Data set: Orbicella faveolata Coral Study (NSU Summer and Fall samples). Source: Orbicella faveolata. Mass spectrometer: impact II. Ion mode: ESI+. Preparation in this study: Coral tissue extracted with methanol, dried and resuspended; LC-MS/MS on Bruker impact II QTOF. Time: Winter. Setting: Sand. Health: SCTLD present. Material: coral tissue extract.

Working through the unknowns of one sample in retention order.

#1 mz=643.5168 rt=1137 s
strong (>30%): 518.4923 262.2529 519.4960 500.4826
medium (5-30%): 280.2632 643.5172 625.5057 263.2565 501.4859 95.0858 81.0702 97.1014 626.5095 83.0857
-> Likely formula C36H71N2O5P ([M+H]+, ion C36H72N2O5P+). Confidence 0.70.
Chance of each structure for C36H71N2O5P [M+H]+: CCCCCCCCCC=CCCC=CC(O)C(COP(=O)(O)CCN)NC(=O)CCCCCCCCCCCCCCC (0.56); not listed (0.44)

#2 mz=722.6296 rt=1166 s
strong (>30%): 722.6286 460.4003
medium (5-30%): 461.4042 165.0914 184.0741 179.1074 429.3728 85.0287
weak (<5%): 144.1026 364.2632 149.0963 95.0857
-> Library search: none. No formula scored well. Fragments with one fitting formula: 165.0914 C10H13O2+, 144.1026 C7H14NO2+, 85.0287 C4H5O2+.

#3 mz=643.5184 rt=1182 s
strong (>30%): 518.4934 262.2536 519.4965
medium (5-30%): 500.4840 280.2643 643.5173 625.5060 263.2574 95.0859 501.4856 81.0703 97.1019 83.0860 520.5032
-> Fragments: 518.4934 C34H64NO2+, 262.2536 C18H32N+. Ion formula probably C36H72N2O5P+. Confidence 0.73.
Chance of each structure for C36H71N2O5P [M+H]+: CCCCCCCCCC=CCCC=CC(O)C(COP(=O)(O)CCN)NC(=O)CCCCCCCCCCCCCCC (0.56); not listed (0.44)

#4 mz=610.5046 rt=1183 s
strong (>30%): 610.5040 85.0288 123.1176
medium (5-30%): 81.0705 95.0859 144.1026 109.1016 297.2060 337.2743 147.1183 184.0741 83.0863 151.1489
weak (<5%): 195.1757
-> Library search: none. No formula scored well. Fragments with one fitting formula: 95.0859 C7H11+, 85.0288 C4H5O2+, 81.0705 C6H9+.

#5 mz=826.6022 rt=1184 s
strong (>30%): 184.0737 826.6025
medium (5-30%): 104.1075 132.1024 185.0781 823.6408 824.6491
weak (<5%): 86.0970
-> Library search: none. No formula scored well. Fragments with one fitting formula: 132.1024 C6H14NO2+, 104.1075 C5H14NO+. Commonly read as 104.1075 (choline), though other structures fit.

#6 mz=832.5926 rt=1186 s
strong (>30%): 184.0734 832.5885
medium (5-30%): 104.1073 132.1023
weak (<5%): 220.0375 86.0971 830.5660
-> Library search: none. No formula scored well. Fragments with one fitting formula: 132.1023 C6H14NO2+, 104.1073 C5H14NO+. Commonly read as 104.1073 (choline), though other structures fit.

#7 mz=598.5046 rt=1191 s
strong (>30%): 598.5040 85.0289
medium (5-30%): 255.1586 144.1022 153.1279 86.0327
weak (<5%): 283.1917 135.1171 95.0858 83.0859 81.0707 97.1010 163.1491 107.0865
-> Assigned ions: 255.1586 C14H23O4+, 153.1279 C10H17O+, 144.1022 C7H14NO2+, 85.0289 C4H5O2+. Ion formula probably C35H68NO6+. Confidence 0.64.

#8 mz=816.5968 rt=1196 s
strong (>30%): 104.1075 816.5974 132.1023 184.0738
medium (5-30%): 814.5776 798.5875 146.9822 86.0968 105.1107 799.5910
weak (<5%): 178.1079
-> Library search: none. No formula scored well. Neutral losses: H2O to 798.5875. Fragments with one fitting formula: 132.1023 C6H14NO2+, 104.1075 C5H14NO+, 86.0968 C5H12N+. Commonly read as 104.1075 (choline), though other structures fit.

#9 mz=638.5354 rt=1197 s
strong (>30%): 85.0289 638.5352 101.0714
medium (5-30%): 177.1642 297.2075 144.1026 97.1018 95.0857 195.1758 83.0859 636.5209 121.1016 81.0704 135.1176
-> Ion formula probably C38H72NO6+. Confidence 0.57.
Chance of each structure for C38H72NO6 [M]+: CCCCCCCCC=CCCCCCCCC(=O)OCCCCCCCCCCCCC(=O)OC(CC(=O)O)C[N+](C)(C)C (in silico) (0.10); not listed (0.90)

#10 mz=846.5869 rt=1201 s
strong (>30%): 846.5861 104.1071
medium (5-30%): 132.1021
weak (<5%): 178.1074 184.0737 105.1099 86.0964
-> Ion formula probably C52H80NO8+.

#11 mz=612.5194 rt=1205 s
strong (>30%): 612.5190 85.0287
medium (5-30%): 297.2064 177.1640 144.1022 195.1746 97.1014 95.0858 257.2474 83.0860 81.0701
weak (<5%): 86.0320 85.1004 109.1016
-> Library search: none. Ranked ion formulas (unconfirmed): C36H70NO6+ (score 0.88, explains 92%). Under C36H70NO6+: fragment formulas: 297.2064 C17H29O4+, 85.0287 C4H5O2+.

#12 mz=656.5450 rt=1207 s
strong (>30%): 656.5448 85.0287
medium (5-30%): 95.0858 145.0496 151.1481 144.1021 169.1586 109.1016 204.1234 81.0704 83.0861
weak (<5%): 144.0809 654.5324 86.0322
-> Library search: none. No formula scored well. Fragments with one fitting formula: 145.0496 C6H9O4+, 95.0858 C7H11+, 85.0287 C4H5O2+.

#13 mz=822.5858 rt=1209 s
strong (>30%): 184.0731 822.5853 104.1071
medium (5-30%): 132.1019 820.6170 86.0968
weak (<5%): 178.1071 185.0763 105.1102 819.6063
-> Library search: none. No formula scored well. Fragments with one fitting formula: 132.1019 C6H14NO2+, 104.1071 C5H14NO+, 86.0968 C5H12N+. Commonly read as 104.1071 (choline), though other structures fit.

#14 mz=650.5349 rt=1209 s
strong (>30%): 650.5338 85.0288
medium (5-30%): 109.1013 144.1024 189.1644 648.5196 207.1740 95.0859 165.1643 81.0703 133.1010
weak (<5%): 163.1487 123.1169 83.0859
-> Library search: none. Ranked ion formulas (unconfirmed): C39H72NO6+ (score 0.90, explains 93%). Fragments with one fitting formula: 144.1024 C7H14NO2+, 109.1013 C8H13+, 85.0288 C4H5O2+.

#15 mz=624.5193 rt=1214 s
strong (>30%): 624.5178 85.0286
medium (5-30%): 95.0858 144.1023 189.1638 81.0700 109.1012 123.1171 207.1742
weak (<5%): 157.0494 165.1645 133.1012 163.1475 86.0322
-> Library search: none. Ranked ion formulas (unconfirmed): C37H70NO6+ (score 0.89, explains 93%). Fragments with one fitting formula: 144.1023 C7H14NO2+, 95.0858 C7H11+, 85.0286 C4H5O2+.

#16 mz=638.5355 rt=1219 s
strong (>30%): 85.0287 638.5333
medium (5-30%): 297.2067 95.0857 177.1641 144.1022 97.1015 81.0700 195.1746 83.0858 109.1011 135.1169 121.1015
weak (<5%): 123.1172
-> Fragments: 297.2067 C17H29O4+, 85.0287 C4H5O2+. Ion formula probably C38H72NO6+. Confidence 0.57.
Chance of each structure for C38H72NO6 [M]+: CCCCCCCCC=CCCCCCCCC(=O)OCCCCCCCCCCCCC(=O)OC(CC(=O)O)C[N+](C)(C)C (in silico) (0.10); not listed (0.90)

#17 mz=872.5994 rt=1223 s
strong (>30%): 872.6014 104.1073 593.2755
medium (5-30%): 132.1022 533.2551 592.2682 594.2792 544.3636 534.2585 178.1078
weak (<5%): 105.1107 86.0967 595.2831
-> Fragments: 544.3636 C32H50NO6+, 533.2551 C32H37O7+, 132.1022 C6H14NO2+, 104.1073 C5H14NO+. Ion formula probably C54H82NO8+.

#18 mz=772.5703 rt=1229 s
strong (>30%): 772.5702 104.1071 184.0732
medium (5-30%): 132.1019 770.6025 178.1077
weak (<5%): 86.0969 105.1100 185.0767 444.3317
-> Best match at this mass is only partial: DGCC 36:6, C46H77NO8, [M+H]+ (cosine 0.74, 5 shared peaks). No formula scored well. Fragments with one fitting formula: 132.1019 C6H14NO2+, 104.1071 C5H14NO+, 86.0969 C5H12N+. Commonly read as 104.1071 (choline), though other structures fit.

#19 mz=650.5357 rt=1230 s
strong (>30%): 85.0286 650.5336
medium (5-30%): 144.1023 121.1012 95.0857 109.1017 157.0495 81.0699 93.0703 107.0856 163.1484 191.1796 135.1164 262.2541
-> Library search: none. Ranked ion formulas (unconfirmed): C39H72NO6+ (score 0.58, explains 96%). Fragments with one fitting formula: 144.1023 C7H14NO2+, 121.1012 C9H13+, 85.0286 C4H5O2+.

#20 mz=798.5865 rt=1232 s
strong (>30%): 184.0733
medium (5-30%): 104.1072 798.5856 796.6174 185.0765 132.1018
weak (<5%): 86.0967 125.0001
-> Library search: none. No formula scored well. Fragments with one fitting formula: 132.1018 C6H14NO2+, 104.1072 C5H14NO+. Commonly read as 104.1072 (choline), though other structures fit.

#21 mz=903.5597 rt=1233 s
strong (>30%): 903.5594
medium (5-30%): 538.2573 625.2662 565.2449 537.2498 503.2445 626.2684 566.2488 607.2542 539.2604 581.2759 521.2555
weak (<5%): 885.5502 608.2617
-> Tentatively C=Cc1c(C)c2cc3nc(c4c5nc(cc6[nH]c(cc1[nH]2)c(C)c6CC)C(C)=C5C(=O)OC4(O)C(=O)OC)C(CCC(=O)OCC=C(C)CCCC(C)CCCC(C)CCCC(C)C)C3C or a related isomer (C55H74N4O7, [M+H]+). Likely class: Tetrapyrroles and derivatives. This scan alone may not settle the call. Confidence 0.58.
Chance of each structure for C55H74N4O7 [M+H]+: C=Cc1c(C)c2cc3nc(c4c5nc(cc6[nH]c(cc1[nH]2)c(C)c6CC)C(C)=C5C(=O)OC4(O)C(=O)OC)C(CCC(=O)OCC=C(C)CCCC(C)CCCC(C)CCCC(C)C)C3C (0.58); not listed (0.42)

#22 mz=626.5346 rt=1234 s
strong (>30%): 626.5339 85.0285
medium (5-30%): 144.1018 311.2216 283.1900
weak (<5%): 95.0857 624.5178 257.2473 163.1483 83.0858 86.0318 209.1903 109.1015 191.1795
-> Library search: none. Ranked ion formulas (unconfirmed): C37H72NO6+ (score 0.87, explains 96%). Under C37H72NO6+: fragments: 311.2216 C18H31O4+, 85.0285 C4H5O2+.

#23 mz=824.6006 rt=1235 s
strong (>30%): 104.1076 824.6037 132.1024 184.0739
medium (5-30%): 86.0968 178.1077 105.1105 544.3658 822.5886
weak (<5%): 496.3651 73.0285 133.1053 185.0771
-> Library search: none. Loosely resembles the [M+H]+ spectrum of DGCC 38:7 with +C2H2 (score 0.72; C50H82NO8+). No formula scored well. Fragments with one fitting formula: 132.1024 C6H14NO2+, 104.1076 C5H14NO+, 86.0968 C5H12N+. Commonly read as 104.1076 (choline), though other structures fit.

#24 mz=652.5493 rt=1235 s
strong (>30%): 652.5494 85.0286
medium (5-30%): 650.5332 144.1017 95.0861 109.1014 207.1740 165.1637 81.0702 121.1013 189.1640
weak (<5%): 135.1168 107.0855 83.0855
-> Fragment formulas: 144.1017 C7H14NO2+, 109.1014 C8H13+, 95.0861 C7H11+, 85.0286 C4H5O2+. Likely formula C39H74NO6 ([M]+, ion C39H74NO6+). Confidence 0.80.

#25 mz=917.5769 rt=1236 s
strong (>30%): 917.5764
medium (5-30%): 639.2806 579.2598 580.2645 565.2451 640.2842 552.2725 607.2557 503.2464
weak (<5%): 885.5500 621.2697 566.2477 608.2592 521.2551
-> Ion formula probably C56H77N4O7+. Confidence 0.63.
Chance of each structure for C56H76N4O7 [M+H]+: C=Cc1c(C)c2cc3nc(c4c5nc(cc6[nH]c(cc1[nH]2)c(C)c6CC)C(C)=C5C(=O)OC4(OC)C(=O)OC)C(CCC(=O)OCC=C(C)CCCC(C)CCCC(C)CCCC(C)C)C3C (0.50); not listed (0.50)

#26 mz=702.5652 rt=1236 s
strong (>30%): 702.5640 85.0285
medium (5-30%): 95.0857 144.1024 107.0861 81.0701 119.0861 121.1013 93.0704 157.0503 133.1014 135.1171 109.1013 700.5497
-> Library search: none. Ranked ion formulas (unconfirmed): C43H76NO6+ (score 0.88, explains 92%). Under C43H76NO6+: peaks explained: 107.0861 C8H11+, 95.0857 C7H11+, 85.0285 C4H5O2+.

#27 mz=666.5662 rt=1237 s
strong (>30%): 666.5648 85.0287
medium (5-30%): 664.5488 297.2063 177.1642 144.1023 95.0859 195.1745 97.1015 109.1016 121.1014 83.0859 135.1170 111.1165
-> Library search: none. Ranked ion formulas (unconfirmed): C40H76NO6+ (score 0.88, explains 90%). Fragments with one fitting formula: 144.1023 C7H14NO2+, 95.0859 C7H11+, 85.0287 C4H5O2+.

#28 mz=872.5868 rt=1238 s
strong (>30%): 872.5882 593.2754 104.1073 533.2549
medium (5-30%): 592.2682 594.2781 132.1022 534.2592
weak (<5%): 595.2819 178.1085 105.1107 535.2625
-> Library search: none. No formula scored well. Fragments with one fitting formula: 132.1022 C6H14NO2+, 104.1073 C5H14NO+. Commonly read as 104.1073 (choline), though other structures fit.

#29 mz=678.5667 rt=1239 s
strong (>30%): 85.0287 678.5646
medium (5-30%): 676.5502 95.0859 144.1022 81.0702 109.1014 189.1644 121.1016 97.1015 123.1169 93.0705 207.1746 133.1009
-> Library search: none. Ranked ion formulas (unconfirmed): C41H76NO6+ (score 0.84, explains 100%). Under C41H76NO6+: fragments: 95.0859 C7H11+, 85.0287 C4H5O2+, 81.0702 C6H9+.
